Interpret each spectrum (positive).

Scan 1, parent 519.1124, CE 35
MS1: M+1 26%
271.0765 999 C19H11O2+
272.1518 257
433.1170 229
434.1147 105
475.2292 43
501.1970 31
Result: Tentatively O=C(O)CC(=O)OCC1OC(Oc2cc(O)c3c(=O)cc(-c4ccc(O)cc4)oc3c2)C(O)C(O)C1O or a related isomer (C24H22O13, [M+H]+). This scan alone may not settle the call. Observed at 3001 s.
Candidates, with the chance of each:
- 0.10 Pelargonidin 3-O-(6-O-malonyl-glucoside), O=C(O)CC(=O)OCC1OC(Oc2cc3c(O)cc(O)cc3[o+]c2-c2ccc(O)cc2)C(O)C(O)C1O as [M]+
- 0.04 O=C(O)CC(=O)OCC1OC(Oc2cc(O)c3c(=O)cc(-c4ccc(O)cc4)oc3c2)C(O)C(O)C1O as [M+H]+
- 0.86 none of these

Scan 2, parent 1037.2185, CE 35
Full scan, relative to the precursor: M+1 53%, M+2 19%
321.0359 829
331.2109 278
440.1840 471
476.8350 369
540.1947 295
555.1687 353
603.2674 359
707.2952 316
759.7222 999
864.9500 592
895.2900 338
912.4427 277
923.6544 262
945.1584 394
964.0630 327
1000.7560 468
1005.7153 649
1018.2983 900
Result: Tentative composition C48H45O26+. Some main peaks are unassigned, so the spectrum may be mixed. Observed at 3001 s.

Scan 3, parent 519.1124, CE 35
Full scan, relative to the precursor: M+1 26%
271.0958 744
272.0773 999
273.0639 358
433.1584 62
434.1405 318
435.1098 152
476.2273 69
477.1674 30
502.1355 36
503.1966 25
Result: Tentative composition C24H23O13+. This scan alone may not settle the call. Some main peaks are unassigned, so the spectrum may be mixed. Observed at 3001 s.

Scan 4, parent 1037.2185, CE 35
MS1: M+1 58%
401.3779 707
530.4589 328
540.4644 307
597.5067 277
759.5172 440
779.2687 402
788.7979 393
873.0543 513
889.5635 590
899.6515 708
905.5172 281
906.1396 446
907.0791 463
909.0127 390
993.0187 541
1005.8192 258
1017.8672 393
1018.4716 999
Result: Tentative composition C48H45O26+. Some main peaks are unassigned, so the spectrum may be mixed. Observed at 3004 s.

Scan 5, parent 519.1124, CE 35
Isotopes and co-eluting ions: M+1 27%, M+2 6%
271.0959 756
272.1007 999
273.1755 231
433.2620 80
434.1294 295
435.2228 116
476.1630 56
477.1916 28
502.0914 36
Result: Tentative composition C24H23O13+. This scan alone may not settle the call. Some main peaks are unassigned, so the spectrum may be mixed. Observed at 3005 s.

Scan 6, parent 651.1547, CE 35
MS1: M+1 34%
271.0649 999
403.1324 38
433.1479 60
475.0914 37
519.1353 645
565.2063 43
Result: Candidate ion formulas, none certain: C29H31O17+ (85% of fragment height). Top candidate: [M+H]+ of C29H30O17. Assuming C29H31O17+: peaks explained: 519.1353 C21H27O15+, 433.1479 C22H25O9+, 271.0649 C8H15O10+. Observed at 3009 s.

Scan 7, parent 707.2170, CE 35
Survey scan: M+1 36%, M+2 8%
271.0550 999
433.1177 449 C14H25O15+
545.3066 76
689.4775 25
Result: Tentative composition C33H39O17+. Observed at 3014 s.
Candidates, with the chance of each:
- 0.07 CC1=CC(OC2OC(C)C(O)C(O)C2O)C(O)C(OCC2OC(Oc3ccc(-c4cc(=O)c5c(O)cc(O)cc5o4)cc3)C(O)C(O)C2O)O1 as [M+H]+ (in silico)
- 0.03 Ligustroflavone, CC1OC(OCC2OC(Oc3cc(O)c4c(=O)cc(-c5ccc(O)cc5)oc4c3)C(OC3OC(C)C(O)C(O)C3O)C(O)C2O)C(O)C(O)C1O as [M+H-H2O]+
- 0.90 none of these

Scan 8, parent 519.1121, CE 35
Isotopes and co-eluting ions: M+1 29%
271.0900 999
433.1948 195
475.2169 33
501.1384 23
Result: Tentative composition C24H23O13+. This scan alone may not settle the call. Some main peaks are unassigned, so the spectrum may be mixed. Observed at 3019 s.

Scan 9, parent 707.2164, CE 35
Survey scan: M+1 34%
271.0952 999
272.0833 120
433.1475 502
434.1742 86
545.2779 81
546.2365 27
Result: Tentative composition C33H39O17+. This scan alone may not settle the call. Observed at 3019 s.

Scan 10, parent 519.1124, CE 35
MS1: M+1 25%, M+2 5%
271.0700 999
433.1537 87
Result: Tentative composition C24H23O13+. This scan alone may not settle the call. Some main peaks are unassigned, so the spectrum may be mixed. Observed at 3024 s.

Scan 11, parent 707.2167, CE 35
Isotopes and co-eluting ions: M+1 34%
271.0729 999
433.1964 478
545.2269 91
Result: Tentative composition C33H39O17+. This scan alone may not settle the call. Observed at 3024 s.

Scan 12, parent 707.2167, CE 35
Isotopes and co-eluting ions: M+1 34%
271.0954 999 C16H15O4+
272.1782 116 C18H24O2+•
433.1385 515
434.2030 72
545.2614 96
Result: Tentative composition C33H39O17+. This scan alone may not settle the call. Observed at 3025 s.

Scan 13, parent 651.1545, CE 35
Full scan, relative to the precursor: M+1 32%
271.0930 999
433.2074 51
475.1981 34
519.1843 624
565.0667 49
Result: The ion is C29H31O17+. This scan alone may not settle the call. Some main peaks are unassigned, so the spectrum may be mixed. Observed at 3062 s.

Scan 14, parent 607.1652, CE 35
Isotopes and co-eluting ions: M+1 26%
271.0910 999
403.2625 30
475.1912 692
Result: Tentative composition C28H31O15+. This scan alone may not settle the call. Some main peaks are unassigned, so the spectrum may be mixed. Observed at 3096 s.

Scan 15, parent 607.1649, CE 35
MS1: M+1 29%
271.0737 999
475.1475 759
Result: Tentative composition C28H31O15+. This scan alone may not settle the call. Observed at 3105 s.

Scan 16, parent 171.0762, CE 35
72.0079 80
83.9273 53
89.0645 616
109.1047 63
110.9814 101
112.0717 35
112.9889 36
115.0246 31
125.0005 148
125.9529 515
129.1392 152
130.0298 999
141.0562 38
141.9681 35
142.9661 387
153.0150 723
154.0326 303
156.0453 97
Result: Fragments with one fitting formula: 72.0079 C2H2NO2+. Observed at 3110 s.

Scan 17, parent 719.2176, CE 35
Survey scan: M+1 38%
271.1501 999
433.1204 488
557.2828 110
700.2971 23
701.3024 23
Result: Candidate ion formulas, none certain: C26H45N2O17P2+ (88% of fragment height). Observed at 3111 s.

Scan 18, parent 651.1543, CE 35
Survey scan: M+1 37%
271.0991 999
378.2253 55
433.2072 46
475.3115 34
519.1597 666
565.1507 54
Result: Candidate ion formulas, none certain: C21H37N2O17P2+ (86% of fragment height); C23H32N4O16P+ (86% of fragment height). Observed at 3116 s.

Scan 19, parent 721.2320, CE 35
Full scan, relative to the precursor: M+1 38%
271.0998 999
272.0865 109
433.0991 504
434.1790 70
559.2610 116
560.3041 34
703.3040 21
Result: No confident match or formula. Observed at 3120 s.

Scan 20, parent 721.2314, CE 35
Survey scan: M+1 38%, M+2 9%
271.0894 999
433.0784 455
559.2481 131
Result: Candidate ion formulas, none certain: C29H41N2O19+ (90% of fragment height). Observed at 3125 s.

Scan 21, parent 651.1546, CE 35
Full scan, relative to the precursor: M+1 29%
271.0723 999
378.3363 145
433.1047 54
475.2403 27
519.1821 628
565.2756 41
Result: The ion is C29H31O17+. This scan alone may not settle the call. Some main peaks are unassigned, so the spectrum may be mixed. Observed at 3130 s.

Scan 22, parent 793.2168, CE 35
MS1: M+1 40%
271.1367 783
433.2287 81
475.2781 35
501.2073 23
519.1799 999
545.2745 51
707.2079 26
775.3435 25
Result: Tentative composition C34H42NaO20+. This scan alone may not settle the call. Observed at 3135 s.

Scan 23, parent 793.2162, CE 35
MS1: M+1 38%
271.0702 836
433.1860 105 C23H29O8+
475.2084 43 C27H32NaO6+
501.1892 20
519.2697 999
545.3338 63
775.3207 26
Result: Tentative composition C34H42NaO20+. This scan alone may not settle the call. Observed at 3139 s.

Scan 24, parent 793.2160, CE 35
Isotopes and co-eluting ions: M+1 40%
271.1014 862 C9H19O9+
433.1559 110
475.2255 43
501.2427 22
519.1830 999 C24H32NaO11+
545.1918 57
707.3403 21
775.4077 33
Result: Tentative composition C34H42NaO20+. This scan alone may not settle the call. Observed at 3144 s.

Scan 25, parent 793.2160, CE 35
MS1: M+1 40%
271.0741 733 C17H12NaO2+
272.0618 71
433.1737 100
475.2360 30
519.1838 999
520.1863 153
545.2332 51
707.1725 26
775.3262 21
Result: Tentative composition C34H42NaO20+. This scan alone may not settle the call. Observed at 3145 s.

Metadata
Listed for the study as a whole: Petroselinum crispum, blank sample
Acquired on: LTQ-FT (Thermo Fisher Scientific)
Sample: organism: Petroselinum crispum; treatment: cultivation shelf grown; cultivar: Paramount; tissue: root
Dataset: LC-MS analysis of parsley
